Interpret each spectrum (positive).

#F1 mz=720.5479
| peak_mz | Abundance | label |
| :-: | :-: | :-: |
| 57.0706 | 18 | C4H9+ |
| 69.0703 | 5 | C5H9+ |
| 74.0970 | 100 |  |
| 81.0704 | 6 | C6H9+ |
| 95.0860 | 9 | C7H11+ |
| 107.0854 | 5 | C8H11+ |
| 109.1014 | 6 | C8H13+ |
| 136.0618 | 11 |  |
| 150.0774 | 12 |  |
| 164.0931 | 67 |  |
| 165.0967 | 6 |  |
| 191.1792 | 16 | C14H23+ |
| 423.2102 | 13 | C26H32O3P+ |
| 479.2711 | 30 | C30H40O3P+ |
| 480.2755 | 11 |  |
| 535.3333 | 74 | C34H48O3P+ (loss of C12H27N) |
| 536.3368 | 28 |  |
| 537.3388 | 5 |  |
| 591.3948 | 34 |  |
| 592.3980 | 14 |  |
| 647.4589 | 20 | C42H64O3P+ (loss of C4H11N) |
| 648.4645 | 10 |  |
Identity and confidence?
Best ion formula, uncertain: C46H75NO3P+. Confidence 0.58. Eluted at 726 s.

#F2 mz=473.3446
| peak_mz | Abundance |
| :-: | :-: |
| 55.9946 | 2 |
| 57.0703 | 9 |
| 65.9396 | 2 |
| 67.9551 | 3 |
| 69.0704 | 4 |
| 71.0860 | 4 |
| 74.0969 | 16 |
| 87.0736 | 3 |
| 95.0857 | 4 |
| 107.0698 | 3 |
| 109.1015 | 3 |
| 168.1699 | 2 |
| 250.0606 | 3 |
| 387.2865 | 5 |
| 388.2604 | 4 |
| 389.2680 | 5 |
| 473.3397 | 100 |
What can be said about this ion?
Small ions: 109.1015 C8H13+, 95.0857 C7H11+, 74.0969 C4H12N+, 71.0860 C5H11+, 69.0704 C5H9+, 57.0703 C4H9+. Eluted at 724 s.

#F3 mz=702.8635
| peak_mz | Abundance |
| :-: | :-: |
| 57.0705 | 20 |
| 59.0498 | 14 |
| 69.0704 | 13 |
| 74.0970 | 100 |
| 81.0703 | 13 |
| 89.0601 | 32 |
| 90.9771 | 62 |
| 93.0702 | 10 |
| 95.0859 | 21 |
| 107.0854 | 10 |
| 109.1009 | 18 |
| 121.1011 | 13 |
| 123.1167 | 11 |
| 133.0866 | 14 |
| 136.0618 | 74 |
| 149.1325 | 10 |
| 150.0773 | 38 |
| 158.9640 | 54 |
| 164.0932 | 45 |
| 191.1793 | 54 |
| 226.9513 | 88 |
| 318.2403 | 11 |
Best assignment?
Small ions: 164.0932 C7H10N5+, 150.0773 C6H8N5+, 149.1325 C11H17+, 136.0618 C5H6N5+, 107.0854 C8H11+, 95.0859 C7H11+, 93.0702 C7H9+, 89.0601 C4H9O2+, 81.0703 C6H9+, 74.0970 C4H12N+, 69.0704 C5H9+. Commonly read as 136.0618 (protonated adenine), 89.0601 (polyethylene glycol unit), though other structures fit. Eluted at 744 s.

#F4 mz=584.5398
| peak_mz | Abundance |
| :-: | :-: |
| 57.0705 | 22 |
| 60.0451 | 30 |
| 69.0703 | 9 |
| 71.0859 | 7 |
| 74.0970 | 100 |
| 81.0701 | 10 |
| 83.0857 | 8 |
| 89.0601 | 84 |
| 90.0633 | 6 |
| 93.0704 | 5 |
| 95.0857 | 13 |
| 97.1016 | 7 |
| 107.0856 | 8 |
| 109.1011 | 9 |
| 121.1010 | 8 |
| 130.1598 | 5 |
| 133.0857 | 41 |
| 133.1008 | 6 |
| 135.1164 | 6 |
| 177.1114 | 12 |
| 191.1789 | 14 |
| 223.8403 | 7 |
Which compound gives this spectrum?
Small ions: 109.1011 C8H13+, 107.0856 C8H11+, 97.1016 C7H13+, 95.0857 C7H11+, 93.0704 C7H9+, 89.0601 C4H9O2+, 83.0857 C6H11+, 81.0701 C6H9+, 74.0970 C4H12N+, 71.0859 C5H11+, 69.0703 C5H9+. Commonly read as 89.0601 (polyethylene glycol unit), though other structures fit. Eluted at 739 s.

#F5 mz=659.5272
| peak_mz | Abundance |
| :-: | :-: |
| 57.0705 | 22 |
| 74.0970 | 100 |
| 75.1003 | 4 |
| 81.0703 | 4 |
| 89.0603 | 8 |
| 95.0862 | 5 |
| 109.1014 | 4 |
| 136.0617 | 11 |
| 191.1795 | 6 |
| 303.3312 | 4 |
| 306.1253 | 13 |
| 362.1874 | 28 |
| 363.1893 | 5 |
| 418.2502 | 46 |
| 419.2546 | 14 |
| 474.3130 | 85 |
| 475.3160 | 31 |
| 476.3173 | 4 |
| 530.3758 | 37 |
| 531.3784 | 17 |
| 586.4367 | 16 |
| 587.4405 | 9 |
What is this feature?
Small ions: 136.0617 C5H6N5+, 95.0862 C7H11+, 89.0603 C4H9O2+, 74.0970 C4H12N+. Eluted at 725 s.

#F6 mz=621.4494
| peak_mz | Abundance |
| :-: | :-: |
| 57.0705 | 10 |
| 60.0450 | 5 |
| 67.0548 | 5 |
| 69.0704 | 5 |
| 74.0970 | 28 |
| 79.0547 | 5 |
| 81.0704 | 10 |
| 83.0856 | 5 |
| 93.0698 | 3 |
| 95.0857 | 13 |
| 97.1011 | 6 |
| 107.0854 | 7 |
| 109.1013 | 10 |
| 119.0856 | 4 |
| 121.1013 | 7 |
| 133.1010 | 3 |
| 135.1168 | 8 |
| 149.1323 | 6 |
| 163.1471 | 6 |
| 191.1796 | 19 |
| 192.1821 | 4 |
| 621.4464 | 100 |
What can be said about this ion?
Small ions: 149.1323 C11H17+, 119.0856 C9H11+, 109.1013 C8H13+, 107.0854 C8H11+, 97.1011 C7H13+, 95.0857 C7H11+, 93.0698 C7H9+, 83.0856 C6H11+, 81.0704 C6H9+, 79.0547 C6H7+, 74.0970 C4H12N+, 69.0704 C5H9+, 67.0548 C5H7+. Eluted at 738 s.

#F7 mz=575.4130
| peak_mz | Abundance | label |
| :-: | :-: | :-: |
| 57.0706 | 11 | C4H9+ |
| 69.0706 | 10 | C5H9+ |
| 74.0971 | 25 |  |
| 81.0703 | 17 | C6H9+ |
| 83.0861 | 10 | C6H11+ |
| 93.0704 | 9 | C7H9+ |
| 95.0859 | 26 | C7H11+ |
| 107.0859 | 12 | C8H11+ |
| 109.1015 | 21 | C8H13+ |
| 119.0858 | 11 | C9H11+ |
| 121.1014 | 16 |  |
| 123.1168 | 9 |  |
| 133.1010 | 11 |  |
| 135.1166 | 14 |  |
| 147.1171 | 7 |  |
| 149.1327 | 12 | C11H17+ |
| 159.1162 | 8 |  |
| 163.1484 | 12 | C12H19+ |
| 191.1793 | 45 | C14H23+ |
| 192.1821 | 9 |  |
| 303.3546 | 7 |  |
| 575.4106 | 100 | C29H60NaO9+ (precursor) |
Which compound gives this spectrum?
Best ion formula, uncertain: C29H60NaO9+. This ion alone may not settle the call. Confidence 0.80. Eluted at 741 s.

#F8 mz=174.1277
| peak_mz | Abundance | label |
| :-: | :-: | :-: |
| 56.0500 | 2 | C3H6N+ (loss of C9H10) |
| 57.0342 | 1 |  |
| 73.0289 | 4 |  |
| 81.0705 | 2 | C6H9+ (loss of C6H7N) |
| 95.0863 | 1 | C7H11+ (loss of C5H5N) |
| 102.0919 | 2 |  |
| 104.0709 | 2 |  |
| 106.0653 | 1 | C7H8N+ (loss of C5H8) |
| 107.0856 | 3 | C8H11+ (loss of C4H5N) |
| 118.0652 | 8 | C8H8N+ (loss of C4H8) |
| 119.0853 | 3 | C9H11+ (loss of C3H5N) |
| 120.0812 | 2 | C8H10N+ (loss of C4H6) |
| 121.1012 | 3 |  |
| 131.0732 | 2 |  |
| 132.0808 | 25 | C9H10N+ (loss of C3H6) |
| 133.0840 | 2 |  |
| 144.0812 | 4 | C10H10N+ (loss of C2H6) |
| 145.0883 | 6 |  |
| 148.0969 | 4 |  |
| 158.0966 | 4 | C11H12N+ (loss of CH4) |
| 159.1044 | 7 | C11H13N+• |
| 174.1276 | 100 | C12H16N+ (precursor) |
Identity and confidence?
[M+H]+ of C12H15N, probably 2,2,4-Trimethyl-1,2-dihydroquinoline, CC1=CC(C)(C)Nc2ccccc21. Likely class: Quinolines and derivatives. Confidence 0.88. Eluted at 733 s.
Possible structures for C12H15N [M+H]+ (probability): 2,2,4-Trimethyl-1,2-dihydroquinoline, CC1=CC(C)(C)Nc2ccccc21 0.88; not listed 0.12

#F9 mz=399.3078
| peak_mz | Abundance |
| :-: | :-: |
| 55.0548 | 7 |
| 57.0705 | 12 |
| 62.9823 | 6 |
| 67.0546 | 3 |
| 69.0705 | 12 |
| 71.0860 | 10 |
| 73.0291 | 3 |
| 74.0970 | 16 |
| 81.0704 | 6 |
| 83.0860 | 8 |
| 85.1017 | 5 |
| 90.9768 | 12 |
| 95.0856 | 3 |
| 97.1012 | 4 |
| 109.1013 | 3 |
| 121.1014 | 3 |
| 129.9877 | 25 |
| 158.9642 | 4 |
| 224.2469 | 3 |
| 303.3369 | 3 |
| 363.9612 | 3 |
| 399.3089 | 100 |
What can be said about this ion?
Small ions: 109.1013 C8H13+, 97.1012 C7H13+, 95.0856 C7H11+, 85.1017 C6H13+, 83.0860 C6H11+, 81.0704 C6H9+, 74.0970 C4H12N+, 71.0860 C5H11+, 67.0546 C5H7+. Eluted at 737 s.

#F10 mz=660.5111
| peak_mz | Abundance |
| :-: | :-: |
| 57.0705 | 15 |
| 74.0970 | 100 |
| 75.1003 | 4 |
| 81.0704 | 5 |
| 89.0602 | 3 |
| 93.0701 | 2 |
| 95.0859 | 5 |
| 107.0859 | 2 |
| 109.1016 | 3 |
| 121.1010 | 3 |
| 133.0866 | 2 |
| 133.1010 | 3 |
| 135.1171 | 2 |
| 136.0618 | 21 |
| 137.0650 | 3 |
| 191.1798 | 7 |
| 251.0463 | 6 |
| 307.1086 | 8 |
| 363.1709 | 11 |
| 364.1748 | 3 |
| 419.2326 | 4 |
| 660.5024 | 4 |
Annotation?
Small ions: 136.0618 C5H6N5+, 95.0859 C7H11+, 74.0970 C4H12N+. Commonly read as 136.0618 (protonated adenine), though other structures fit. Eluted at 744 s.

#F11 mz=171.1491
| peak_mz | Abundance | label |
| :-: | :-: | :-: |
| 55.0547 | 9 | C4H7+ (loss of C5H12N2O) |
| 57.0336 | 5 | C3H5O+ (loss of C6H14N2) |
| 72.0450 | 100 | C3H6NO+ (loss of C6H13N) |
| 73.0288 | 8 |  |
| 83.0857 | 21 | C6H11+ (loss of C3H8N2O) |
| 85.0293 | 5 |  |
| 89.0715 | 95 | C3H9N2O+ (loss of C6H10) |
| 90.0744 | 6 |  |
| 100.1118 | 6 | C6H14N+ (loss of C3H5NO) |
| 118.0652 | 27 |  |
| 131.0742 | 7 |  |
| 131.0856 | 20 |  |
| 132.0807 | 97 |  |
| 143.0850 | 7 |  |
| 144.0806 | 17 |  |
| 145.0880 | 17 |  |
| 145.1003 | 10 |  |
| 146.0953 | 9 |  |
| 156.0926 | 8 |  |
| 158.0965 | 9 |  |
| 159.1041 | 22 |  |
| 171.1494 | 85 | C9H19N2O+ (precursor) |
What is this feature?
Likely formula C9H18N2O ([M+H]+, ion C9H19N2O+). Confidence 0.80. Eluted at 732 s.
Possible structures for C9H18N2O [M+H]+ (probability): 3-Cyclohexyl-1,1-dimethylurea, CN(C)C(=O)NC1CCCCC1 0.16; not listed 0.84

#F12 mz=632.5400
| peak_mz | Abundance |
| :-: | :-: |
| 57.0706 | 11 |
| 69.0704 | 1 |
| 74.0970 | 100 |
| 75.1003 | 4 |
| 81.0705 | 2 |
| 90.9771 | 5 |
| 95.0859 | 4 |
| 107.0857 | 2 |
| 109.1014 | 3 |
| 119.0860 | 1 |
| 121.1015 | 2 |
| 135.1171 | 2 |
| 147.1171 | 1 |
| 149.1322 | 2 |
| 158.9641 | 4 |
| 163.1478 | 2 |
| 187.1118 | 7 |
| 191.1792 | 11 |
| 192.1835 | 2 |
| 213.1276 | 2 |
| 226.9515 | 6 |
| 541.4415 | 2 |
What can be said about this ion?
Formula candidates: C43H70NO2+ 0.75. If C43H70NO2+: assigned ions: 191.1792 C14H23+, 187.1118 C13H15O+, 57.0706 C4H9+. Eluted at 734 s.

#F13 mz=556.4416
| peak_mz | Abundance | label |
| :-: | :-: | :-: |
| 57.0706 | 13 | C4H9+ |
| 60.0449 | 7 |  |
| 69.0704 | 11 | C5H9+ |
| 71.0862 | 8 | C5H11+ |
| 74.0971 | 26 |  |
| 81.0704 | 12 | C6H9+ |
| 83.0860 | 8 | C6H11+ |
| 89.0602 | 100 | C4H9O2+ |
| 95.0857 | 24 | C7H11+ |
| 107.0857 | 13 | C8H11+ |
| 109.1013 | 16 | C8H13+ |
| 119.0856 | 8 | C9H11+ |
| 121.1014 | 12 |  |
| 133.0860 | 46 |  |
| 133.1009 | 9 |  |
| 135.1166 | 15 |  |
| 149.1322 | 11 | C11H17+ |
| 163.1477 | 10 | C12H19+ |
| 177.1120 | 12 | C8H17O4+ |
| 187.1117 | 30 | C13H15O+ |
| 191.1792 | 54 | C14H23+ |
| 213.1268 | 14 | C15H17O+ |
Identity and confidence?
Best ion formula, uncertain: C28H62NO9+. Confidence 0.85. Eluted at 734 s.

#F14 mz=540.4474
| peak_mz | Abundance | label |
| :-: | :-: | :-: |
| 57.0706 | 13 | C4H9+ |
| 60.0450 | 16 |  |
| 67.0547 | 7 | C5H7+ |
| 69.0706 | 12 | C5H9+ |
| 71.0861 | 7 | C5H11+ |
| 74.0970 | 39 |  |
| 81.0703 | 13 | C6H9+ |
| 83.0860 | 7 | C6H11+ |
| 87.0444 | 6 | C4H7O2+ |
| 89.0602 | 100 |  |
| 95.0858 | 12 | C7H11+ |
| 109.1015 | 13 | C8H13+ |
| 121.1014 | 6 |  |
| 133.0858 | 46 |  |
| 135.1169 | 7 |  |
| 147.1169 | 6 |  |
| 149.1322 | 7 | C11H17+ |
| 163.1476 | 7 | C12H19+ |
| 177.1116 | 10 |  |
| 185.0963 | 6 | C13H13O+ |
| 191.1802 | 19 | C14H23+ |
| 303.3342 | 8 |  |
Identity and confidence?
Best ion formula, uncertain: C28H62NO8+. Likely class: Organooxygen compounds. A better scan would help confirm this. Confidence 0.86. Eluted at 721 s.

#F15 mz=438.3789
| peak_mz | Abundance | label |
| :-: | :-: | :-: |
| 55.0550 | 13 | C4H7+ |
| 57.0705 | 31 | C4H9+ |
| 58.0658 | 12 |  |
| 69.0704 | 35 | C5H9+ |
| 71.0860 | 19 | C5H11+ |
| 74.0971 | 41 |  |
| 81.0702 | 30 | C6H9+ |
| 83.0859 | 19 | C6H11+ |
| 89.0602 | 100 |  |
| 93.0701 | 21 | C7H9+ |
| 95.0861 | 30 | C7H11+ |
| 97.1012 | 19 | C7H13+ |
| 107.0856 | 19 | C8H11+ |
| 109.1016 | 23 | C8H13+ |
| 111.1168 | 15 | C8H15+ |
| 133.0856 | 53 |  |
| 135.1166 | 21 |  |
| 149.1329 | 12 | C11H17+ |
| 159.1165 | 14 |  |
| 239.1480 | 24 |  |
| 381.3492 | 23 |  |
| 438.3726 | 16 |  |
What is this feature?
The ion is C23H52NO6+. A better scan would help confirm this. Confidence 0.92. Eluted at 736 s.

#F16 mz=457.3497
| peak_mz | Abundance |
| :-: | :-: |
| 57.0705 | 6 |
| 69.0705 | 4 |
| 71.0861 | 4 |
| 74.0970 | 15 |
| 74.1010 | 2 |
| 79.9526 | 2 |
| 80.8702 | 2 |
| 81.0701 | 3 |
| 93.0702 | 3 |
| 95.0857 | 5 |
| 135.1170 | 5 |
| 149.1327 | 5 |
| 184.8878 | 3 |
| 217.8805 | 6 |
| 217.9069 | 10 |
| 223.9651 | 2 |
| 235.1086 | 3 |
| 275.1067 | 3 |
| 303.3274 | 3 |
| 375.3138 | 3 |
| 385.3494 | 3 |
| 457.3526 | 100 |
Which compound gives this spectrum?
Small ions: 149.1327 C11H17+, 95.0857 C7H11+, 93.0702 C7H9+, 81.0701 C6H9+, 74.0970 C4H12N+, 71.0861 C5H11+. Eluted at 742 s.

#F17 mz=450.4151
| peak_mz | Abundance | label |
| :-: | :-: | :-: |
| 57.0706 | 16 | C4H9+ |
| 58.0658 | 10 |  |
| 62.0606 | 5 |  |
| 69.0705 | 15 | C5H9+ |
| 74.0970 | 100 |  |
| 81.0706 | 6 | C6H9+ |
| 83.0861 | 6 | C6H11+ |
| 89.0602 | 35 |  |
| 95.0859 | 10 | C7H11+ |
| 97.1017 | 6 | C7H13+ |
| 109.1013 | 5 | C8H13+ |
| 111.1175 | 4 |  |
| 123.1168 | 4 |  |
| 133.0865 | 18 |  |
| 217.0732 | 12 |  |
| 217.0999 | 5 |  |
| 226.2531 | 13 | C15H32N+ |
| 239.1499 | 4 |  |
| 303.3223 | 4 |  |
| 311.2936 | 6 |  |
| 368.3511 | 6 |  |
| 394.4424 | 6 |  |
Identity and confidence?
Best ion formula, uncertain: C25H56NO5+. Confidence 0.66. Eluted at 734 s.

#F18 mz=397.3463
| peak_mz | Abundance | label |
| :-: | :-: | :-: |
| 55.0550 | 4 | C4H7+ |
| 57.0706 | 10 | C4H9+ |
| 67.0549 | 4 | C5H7+ |
| 69.0705 | 11 | C5H9+ |
| 71.0861 | 9 | C5H11+ |
| 79.0549 | 3 | C6H7+ |
| 81.0704 | 53 | C6H9+ |
| 82.0738 | 4 |  |
| 83.0861 | 8 | C6H11+ |
| 85.1016 | 4 | C6H13+ |
| 86.0970 | 4 |  |
| 93.0703 | 5 | C7H9+ |
| 95.0859 | 11 | C7H11+ |
| 97.1016 | 7 | C7H13+ |
| 107.0494 | 9 | C7H7O+ |
| 107.0859 | 6 | C8H11+ |
| 109.1014 | 6 | C8H13+ |
| 111.1171 | 4 | C8H15+ |
| 118.1229 | 8 |  |
| 135.1169 | 5 |  |
| 157.1012 | 8 |  |
| 397.3461 | 100 | C28H45O+ (precursor) |
What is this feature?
Likely formula C28H44O ([M+H]+, ion C28H45O+). Likely class: Steroids and steroid derivatives. Confidence 0.74. Eluted at 723 s.
Possible structures for C28H44O [M+H]+ (probability): campesta-3,5-dien-7-one, CC(C)C(C)CCC(C)C1CCC2C3C(=O)C=C4C=CCCC4(C)C3CCC12C 0.10; not listed 0.90

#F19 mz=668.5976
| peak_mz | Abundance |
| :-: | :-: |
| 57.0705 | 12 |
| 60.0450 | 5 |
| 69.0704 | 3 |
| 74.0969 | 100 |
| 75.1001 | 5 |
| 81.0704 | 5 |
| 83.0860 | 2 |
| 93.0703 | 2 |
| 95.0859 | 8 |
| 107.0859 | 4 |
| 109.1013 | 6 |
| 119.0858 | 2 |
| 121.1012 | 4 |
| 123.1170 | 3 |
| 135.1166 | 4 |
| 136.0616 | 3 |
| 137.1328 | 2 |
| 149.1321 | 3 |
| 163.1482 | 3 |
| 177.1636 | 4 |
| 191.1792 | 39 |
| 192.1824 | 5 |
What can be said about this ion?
Small ions: 109.1013 C8H13+, 95.0859 C7H11+, 74.0969 C4H12N+. Eluted at 738 s.

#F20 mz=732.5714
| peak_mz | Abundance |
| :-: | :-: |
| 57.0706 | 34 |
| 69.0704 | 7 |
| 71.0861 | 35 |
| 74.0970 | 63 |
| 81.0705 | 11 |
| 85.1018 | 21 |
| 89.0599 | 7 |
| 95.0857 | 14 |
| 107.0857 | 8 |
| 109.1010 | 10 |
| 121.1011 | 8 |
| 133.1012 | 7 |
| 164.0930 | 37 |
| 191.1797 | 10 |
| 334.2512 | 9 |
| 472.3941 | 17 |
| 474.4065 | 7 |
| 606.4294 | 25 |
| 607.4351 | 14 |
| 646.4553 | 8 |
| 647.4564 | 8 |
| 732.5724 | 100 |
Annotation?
Small ions: 164.0930 C7H10N5+, 109.1010 C8H13+, 107.0857 C8H11+, 95.0857 C7H11+, 89.0599 C4H9O2+, 85.1018 C6H13+, 71.0861 C5H11+, 69.0704 C5H9+. Eluted at 744 s.

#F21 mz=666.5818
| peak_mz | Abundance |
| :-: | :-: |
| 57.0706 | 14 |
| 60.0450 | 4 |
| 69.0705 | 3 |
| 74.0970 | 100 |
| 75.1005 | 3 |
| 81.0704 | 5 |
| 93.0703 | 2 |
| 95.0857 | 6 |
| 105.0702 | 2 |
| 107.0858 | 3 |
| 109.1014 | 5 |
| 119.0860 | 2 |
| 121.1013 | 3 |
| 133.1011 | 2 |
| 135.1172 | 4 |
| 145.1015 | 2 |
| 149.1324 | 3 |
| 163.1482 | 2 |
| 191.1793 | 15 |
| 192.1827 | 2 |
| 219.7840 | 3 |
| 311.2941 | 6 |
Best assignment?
Formula candidates: C44H76NO3+ 0.75. If C44H76NO3+: fragment formulas: 311.2941 C20H39O2+, 191.1793 C14H23+, 109.1014 C8H13+, 95.0857 C7H11+, 81.0704 C6H9+, 57.0706 C4H9+. Eluted at 727 s.

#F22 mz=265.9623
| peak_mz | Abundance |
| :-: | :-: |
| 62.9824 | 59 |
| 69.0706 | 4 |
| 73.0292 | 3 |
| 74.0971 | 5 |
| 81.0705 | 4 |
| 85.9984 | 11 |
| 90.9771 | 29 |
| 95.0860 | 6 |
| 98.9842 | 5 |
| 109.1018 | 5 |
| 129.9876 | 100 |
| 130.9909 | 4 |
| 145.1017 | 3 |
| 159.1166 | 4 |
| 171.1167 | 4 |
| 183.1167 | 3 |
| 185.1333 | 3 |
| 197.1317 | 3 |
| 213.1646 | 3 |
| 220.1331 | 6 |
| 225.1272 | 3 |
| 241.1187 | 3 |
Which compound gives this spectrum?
Likely inorganic or metal-containing ion. Confidence 0.80. Eluted at 731 s.

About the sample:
Source given for the study: environmental samples
Mass spectrometer: Q Exactive HF
Preparation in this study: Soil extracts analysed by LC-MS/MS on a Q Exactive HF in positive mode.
Sample: material: forest soil; method: positive mode LC-MS/MS, Q Exactive HF; setting: forest
Dataset: Tuebingen Forest Soil Meta-Metabolome
